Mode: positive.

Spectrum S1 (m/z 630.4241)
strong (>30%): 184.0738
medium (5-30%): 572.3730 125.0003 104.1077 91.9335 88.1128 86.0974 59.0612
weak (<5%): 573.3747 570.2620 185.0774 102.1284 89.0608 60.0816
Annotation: By mass alone: 104.1077 C5H14NO+, 88.1128 C5H14N+, 86.0974 C5H12N+, 59.0612 C2H7N2+. RT = 3.7 min

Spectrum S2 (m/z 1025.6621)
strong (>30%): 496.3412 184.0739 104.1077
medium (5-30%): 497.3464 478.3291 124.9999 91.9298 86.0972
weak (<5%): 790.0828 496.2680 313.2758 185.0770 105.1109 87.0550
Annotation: By mass alone: 104.1077 C5H14NO+, 86.0972 C5H12N+. Often a marker: 104.1077 (choline); isomers are possible. RT = 3.9 min

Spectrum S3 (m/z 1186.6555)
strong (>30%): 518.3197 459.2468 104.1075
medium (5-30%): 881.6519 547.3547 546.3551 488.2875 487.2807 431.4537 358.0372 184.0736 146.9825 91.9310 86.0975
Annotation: By mass alone: 104.1075 C5H14NO+, 86.0975 C5H12N+. Often a marker: 104.1075 (choline); isomers are possible. RT = 4.9 min

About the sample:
Species: Homo sapiens
MS platform: Q-Exactive
Preparation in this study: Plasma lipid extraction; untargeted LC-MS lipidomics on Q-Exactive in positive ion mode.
Sample: method: positive mode LC-MS, Q-Exactive; clinical group: normal control; material: plasma
Project: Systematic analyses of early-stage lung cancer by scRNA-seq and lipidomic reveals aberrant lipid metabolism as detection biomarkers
